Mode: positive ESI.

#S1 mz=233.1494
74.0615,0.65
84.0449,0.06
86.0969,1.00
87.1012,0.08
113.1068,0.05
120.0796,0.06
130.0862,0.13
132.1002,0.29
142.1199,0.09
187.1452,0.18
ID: Likely formula C10H20N2O4 ([M+H]+, ion C10H21N2O4+). A better scan would help confirm this. Confidence 0.93. Eluted at 0.6 min.
Candidates for C10H20N2O4 [M+H]+, with the chance of each: Thr-Ile, CCC(C)C(NC(=O)C(N)C(C)O)C(=O)O, p=0.17; Threonylleucine, CC(C)CC(NC(=O)C(N)C(C)O)C(=O)O, p=0.05; not listed, p=0.78
Assigned peaks: 84.0449 C4H6NO+; 86.0969 C5H12N+; 113.1068 C6H13N2+; 130.0862 C6H12NO2+

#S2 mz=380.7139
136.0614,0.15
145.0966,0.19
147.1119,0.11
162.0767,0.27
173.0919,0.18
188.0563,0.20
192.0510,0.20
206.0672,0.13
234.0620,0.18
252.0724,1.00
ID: Small ions: 173.0919 C7H13N2O3+, 145.0966 C6H13N2O2+, 136.0614 C5H6N5+. No confident formula. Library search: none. Eluted at 0.7 min.

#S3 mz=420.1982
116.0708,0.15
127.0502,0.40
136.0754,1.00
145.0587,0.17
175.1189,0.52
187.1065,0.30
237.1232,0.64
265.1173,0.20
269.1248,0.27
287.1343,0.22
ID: Small ions: 136.0754 C8H10NO+, 127.0502 C5H7N2O2+, 116.0708 C5H10NO2+. No confident formula. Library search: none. Eluted at 1.0 min.

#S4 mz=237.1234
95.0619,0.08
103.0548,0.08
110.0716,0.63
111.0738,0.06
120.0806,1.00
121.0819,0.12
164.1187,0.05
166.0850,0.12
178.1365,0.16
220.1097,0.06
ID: Likely formula C12H16N2O3 ([M+H]+, ion C12H17N2O3+). A better scan would help confirm this. Confidence 0.86. Eluted at 1.0 min.
Assigned peaks: 103.0548 C8H7+

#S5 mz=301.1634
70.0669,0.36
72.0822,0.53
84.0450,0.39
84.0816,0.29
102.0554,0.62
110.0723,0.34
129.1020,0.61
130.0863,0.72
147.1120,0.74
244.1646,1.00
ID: Small ions: 130.0863 C6H12NO2+, 102.0554 C4H8NO2+. No confident formula. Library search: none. Eluted at 0.4 min.

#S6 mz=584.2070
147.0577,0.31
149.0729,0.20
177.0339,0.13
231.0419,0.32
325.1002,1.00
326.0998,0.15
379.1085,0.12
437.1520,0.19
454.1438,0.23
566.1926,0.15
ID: Best ion formula, uncertain: C21H38N5O10S2+. Confidence 0.52. Eluted at 1.8 min.
Assigned peaks: 147.0577 C5H11N2OS+; 326.0998 C14H20N3O2S2+; 566.1926 C21H36N5O9S2+

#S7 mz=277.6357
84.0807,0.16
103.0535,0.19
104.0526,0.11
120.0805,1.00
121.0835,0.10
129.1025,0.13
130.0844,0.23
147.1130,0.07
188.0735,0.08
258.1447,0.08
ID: No confident formula. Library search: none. Eluted at 0.8 min.

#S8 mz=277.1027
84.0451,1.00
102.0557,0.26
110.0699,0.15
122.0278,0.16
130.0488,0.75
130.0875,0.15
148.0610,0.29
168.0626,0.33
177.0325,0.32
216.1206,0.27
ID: [M+H]+ of C10H16N2O7; a weak lead is .gamma.-Glutamyl-L-glutamic Acid, NC(CCC(=O)NC(CCC(=O)O)C(=O)O)C(=O)O or something close to it. A better scan would help confirm this. Confidence 0.55. Eluted at 0.3 min.
Candidates for C10H16N2O7 [M+H]+, with the chance of each: .gamma.-Glutamyl-L-glutamic Acid, NC(CCC(=O)NC(CCC(=O)O)C(=O)O)C(=O)O, p=0.20; 2-[(4-amino-1-carboxy-4-oxobutyl)amino]pentanedioic acid, NC(=O)CCC(NC(CCC(=O)O)C(=O)O)C(=O)O, p=0.09; not listed, p=0.71
Assigned peaks: 84.0451 C4H6NO+; 102.0557 C4H8NO2+; 130.0488 C5H8NO3+; 148.0610 C5H10NO4+

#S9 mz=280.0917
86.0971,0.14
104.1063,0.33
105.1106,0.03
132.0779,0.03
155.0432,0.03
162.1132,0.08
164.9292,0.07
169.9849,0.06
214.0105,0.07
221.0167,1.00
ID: Ion formula C8H20NNaO6P+; adduct and structure open. A better scan would help confirm this. Eluted at 0.2 min.

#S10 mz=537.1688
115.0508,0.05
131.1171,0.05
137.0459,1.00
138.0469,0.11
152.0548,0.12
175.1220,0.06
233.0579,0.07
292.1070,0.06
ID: Best ion formula, uncertain: C20H25N8O10+. Confidence 0.76. Eluted at 0.4 min.
Assigned peaks: 115.0508 C4H7N2O2+; 131.1171 C6H15N2O+; 137.0459 C5H5N4O+; 152.0548 C4H10NO5+; 175.1220 C11H15N2+; 292.1070 C17H14N3O2+

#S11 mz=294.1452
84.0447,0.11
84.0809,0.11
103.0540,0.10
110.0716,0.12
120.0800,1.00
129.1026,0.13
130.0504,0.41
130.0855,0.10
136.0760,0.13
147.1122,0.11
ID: [M+H]+ of C14H19N3O4; probably Phe-Gln, NC(=O)CCC(NC(=O)C(N)Cc1ccccc1)C(=O)O or a near isomer. Likely class: Carboxylic acids and derivatives. Confidence 0.82. Eluted at 0.5 min.
Candidates for C14H19N3O4 [M+H]+, with the chance of each: Phe-Gln, NC(=O)CCC(NC(=O)C(N)Cc1ccccc1)C(=O)O, p=0.82; not listed, p=0.18
Assigned peaks: 84.0447 C4H6NO+; 84.0809 C5H10N+; 103.0540 C8H7+; 110.0716 C5H8N3+; 130.0504 C5H8NO3+; 130.0855 C6H12NO2+; 136.0760 C8H10NO+; 147.1122 C6H15N2O2+

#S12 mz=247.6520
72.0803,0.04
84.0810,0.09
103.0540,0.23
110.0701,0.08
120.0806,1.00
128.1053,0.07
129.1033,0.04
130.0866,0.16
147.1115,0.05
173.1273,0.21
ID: No confident formula. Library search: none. Eluted at 1.6 min.

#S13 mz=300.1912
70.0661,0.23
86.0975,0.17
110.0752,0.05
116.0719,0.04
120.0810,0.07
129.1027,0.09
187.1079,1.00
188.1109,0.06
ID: Likely formula C14H25N3O4 ([M+H]+, ion C14H26N3O4+). A better scan would help confirm this. Confidence 0.91. Eluted at 1.0 min.
Assigned peaks: 187.1079 C8H15N2O3+

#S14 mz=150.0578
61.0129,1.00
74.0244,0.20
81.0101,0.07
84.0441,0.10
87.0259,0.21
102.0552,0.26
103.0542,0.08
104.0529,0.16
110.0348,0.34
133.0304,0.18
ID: Ion formula C5H12NO2S+; adduct and structure open. Some main peaks are unassigned, so the spectrum may be mixed. Eluted at 0.3 min.

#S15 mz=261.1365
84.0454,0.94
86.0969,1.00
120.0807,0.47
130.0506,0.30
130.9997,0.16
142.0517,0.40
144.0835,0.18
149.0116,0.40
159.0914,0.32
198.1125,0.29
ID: Small ions: 159.0914 C10H11N2+, 86.0969 C5H12N+. No confident formula. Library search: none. Eluted at 1.1 min.

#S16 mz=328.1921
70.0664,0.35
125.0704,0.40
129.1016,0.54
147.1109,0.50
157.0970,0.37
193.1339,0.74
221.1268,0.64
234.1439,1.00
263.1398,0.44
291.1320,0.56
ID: No confident formula. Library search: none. Eluted at 1.1 min.

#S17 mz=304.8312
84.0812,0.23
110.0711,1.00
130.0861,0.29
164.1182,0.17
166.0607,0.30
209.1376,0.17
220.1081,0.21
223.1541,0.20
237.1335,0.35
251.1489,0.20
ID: Small ions: 84.0812 C5H10N+. No confident formula. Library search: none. Eluted at 1.4 min.

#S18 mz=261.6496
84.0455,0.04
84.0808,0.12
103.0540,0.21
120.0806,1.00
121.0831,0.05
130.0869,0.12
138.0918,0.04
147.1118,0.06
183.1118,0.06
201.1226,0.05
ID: No confident formula. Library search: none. Eluted at 1.8 min.

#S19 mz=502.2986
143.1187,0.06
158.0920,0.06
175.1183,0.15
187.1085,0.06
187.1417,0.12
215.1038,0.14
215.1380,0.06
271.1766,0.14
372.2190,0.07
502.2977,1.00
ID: Likely formula C21H39N7O7 ([M+H]+, ion C21H40N7O7+). Confidence 0.79. Eluted at 2.2 min.
Assigned peaks: 143.1187 C7H15N2O+; 158.0920 C6H12N3O2+; 175.1183 C6H15N4O2+; 187.1085 C8H15N2O3+; 215.1038 C10H11N6+; 215.1380 C10H19N2O3+; 271.1766 C12H23N4O3+; 372.2190 C11H30N7O7+; 502.2977 precursor

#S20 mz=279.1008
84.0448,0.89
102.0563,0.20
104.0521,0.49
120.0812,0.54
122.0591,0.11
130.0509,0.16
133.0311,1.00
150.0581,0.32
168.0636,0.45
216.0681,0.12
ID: Likely gamma-Glutamylmethionine, CSCCC(NC(=O)CCC(N)C(=O)O)C(=O)O (C10H18N2O5S, [M+H]+). Confidence 0.78. Eluted at 0.5 min.
Candidates for C10H18N2O5S [M+H]+, with the chance of each: gamma-Glutamylmethionine, CSCCC(NC(=O)CCC(N)C(=O)O)C(=O)O, p=0.78; not listed, p=0.22
Assigned peaks: 84.0448 C4H6NO+; 104.0521 C4H10NS+; 122.0591 C7H8NO+; 133.0311 C5H9O2S+ from *C(CCSC)C(=O)O; 150.0581 C5H12NO2S+ from *NC(CCSC)C(=O)O; 216.0681 C9H14NO3S+

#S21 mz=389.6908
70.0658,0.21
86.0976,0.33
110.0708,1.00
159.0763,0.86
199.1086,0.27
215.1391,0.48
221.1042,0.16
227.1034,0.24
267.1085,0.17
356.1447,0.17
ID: Small ions: 159.0763 C6H11N2O3+, 110.0708 C5H8N3+. No confident formula. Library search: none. Eluted at 0.9 min.

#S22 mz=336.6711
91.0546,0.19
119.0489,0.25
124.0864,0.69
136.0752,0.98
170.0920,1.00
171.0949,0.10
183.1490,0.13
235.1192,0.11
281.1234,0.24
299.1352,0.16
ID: Small ions: 124.0864 C6H10N3+, 91.0546 C7H7+. No confident formula. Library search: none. Eluted at 2.3 min.

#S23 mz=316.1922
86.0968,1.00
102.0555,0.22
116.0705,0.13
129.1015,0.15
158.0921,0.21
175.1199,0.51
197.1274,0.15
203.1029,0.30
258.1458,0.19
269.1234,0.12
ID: Small ions: 116.0705 C5H10NO2+, 102.0555 C4H8NO2+, 86.0968 C5H12N+. Candidate ion formulas, none certain: C19H26NO3+ 0.19. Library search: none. Eluted at 1.4 min.

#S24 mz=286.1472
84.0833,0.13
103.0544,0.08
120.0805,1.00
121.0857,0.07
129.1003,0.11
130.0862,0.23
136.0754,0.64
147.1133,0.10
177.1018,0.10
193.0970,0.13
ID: Candidate ion formulas, none certain: C14H24NO3S+ 0.54. The first would be C14H23NO3S as [M+H]+. If C14H24NO3S+: assigned ions: 136.0754 C8H10NO+, 130.0862 C6H12NO2+, 103.0544 C8H7+. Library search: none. Eluted at 2.3 min.

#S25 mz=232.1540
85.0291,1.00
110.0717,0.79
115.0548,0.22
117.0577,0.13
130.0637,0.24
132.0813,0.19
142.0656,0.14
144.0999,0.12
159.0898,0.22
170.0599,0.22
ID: Best ion formula, uncertain: C11H22NO4+. Confidence 0.89. Eluted at 0.8 min.
Assigned peaks: 85.0291 C4H5O2+; 115.0548 C9H7+; 117.0577 C8H7N+•; 132.0813 C9H10N+

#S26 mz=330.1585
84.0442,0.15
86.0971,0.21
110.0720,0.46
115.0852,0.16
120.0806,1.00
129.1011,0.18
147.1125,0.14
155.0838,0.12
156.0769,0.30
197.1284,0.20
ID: Small ions: 156.0769 C6H10N3O2+, 147.1125 C6H15N2O2+, 84.0442 C4H6NO+. No confident formula. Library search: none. Eluted at 0.7 min.

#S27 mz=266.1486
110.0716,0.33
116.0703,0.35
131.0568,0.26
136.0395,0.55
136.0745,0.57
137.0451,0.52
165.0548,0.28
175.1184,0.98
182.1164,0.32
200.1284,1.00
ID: Small ions: 116.0703 C5H10NO2+. No confident formula. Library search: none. Eluted at 0.4 min.

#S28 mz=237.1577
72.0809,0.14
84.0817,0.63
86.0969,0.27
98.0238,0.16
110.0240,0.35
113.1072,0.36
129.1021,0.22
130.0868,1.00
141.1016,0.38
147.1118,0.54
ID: Small ions: 130.0868 C6H12NO2+, 113.1072 C6H13N2+, 86.0969 C5H12N+, 72.0809 C4H10N+. No confident formula. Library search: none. Eluted at 0.6 min.

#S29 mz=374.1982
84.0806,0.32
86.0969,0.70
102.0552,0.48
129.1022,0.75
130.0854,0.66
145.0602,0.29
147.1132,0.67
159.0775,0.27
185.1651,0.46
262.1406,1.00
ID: Small ions: 147.1132 C6H15N2O2+, 145.0602 C5H9N2O3+, 102.0552 C4H8NO2+, 86.0969 C5H12N+, 84.0806 C5H10N+. No confident formula. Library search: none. Eluted at 0.5 min.

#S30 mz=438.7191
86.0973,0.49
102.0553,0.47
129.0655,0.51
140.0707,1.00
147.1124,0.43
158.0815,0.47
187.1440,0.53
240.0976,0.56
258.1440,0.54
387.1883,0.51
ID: Small ions: 158.0815 C7H12NO3+, 147.1124 C6H15N2O2+, 140.0707 C7H10NO2+, 129.0655 C5H9N2O2+, 102.0553 C4H8NO2+. No confident formula. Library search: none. Eluted at 0.6 min.

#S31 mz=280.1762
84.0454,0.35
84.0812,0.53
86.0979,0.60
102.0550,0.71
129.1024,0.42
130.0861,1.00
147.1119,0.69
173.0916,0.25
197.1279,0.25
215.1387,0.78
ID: Small ions: 130.0861 C6H12NO2+, 102.0550 C4H8NO2+, 84.0812 C5H10N+. No confident formula. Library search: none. Eluted at 1.0 min.

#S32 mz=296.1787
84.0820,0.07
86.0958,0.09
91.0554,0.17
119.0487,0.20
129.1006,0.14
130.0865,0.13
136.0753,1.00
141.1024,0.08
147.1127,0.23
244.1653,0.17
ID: Small ions: 141.1024 C7H13N2O+, 136.0753 C8H10NO+, 86.0958 C5H12N+. No confident formula. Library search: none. Eluted at 1.3 min.

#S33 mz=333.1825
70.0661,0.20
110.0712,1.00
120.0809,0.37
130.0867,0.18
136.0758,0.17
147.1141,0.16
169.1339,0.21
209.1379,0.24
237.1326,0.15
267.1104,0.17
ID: Small ions: 169.1339 C9H17N2O+, 136.0758 C8H10NO+, 130.0867 C6H12NO2+, 110.0712 C5H8N3+. No confident formula. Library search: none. Eluted at 0.9 min.

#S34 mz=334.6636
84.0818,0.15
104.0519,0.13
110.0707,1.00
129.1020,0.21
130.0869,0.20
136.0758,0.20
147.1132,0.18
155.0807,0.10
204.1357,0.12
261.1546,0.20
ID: Small ions: 110.0707 C5H8N3+. No confident formula. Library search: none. Eluted at 0.7 min.

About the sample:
Sample origin: Mus musculus
Mass spectrometer: impact
Method: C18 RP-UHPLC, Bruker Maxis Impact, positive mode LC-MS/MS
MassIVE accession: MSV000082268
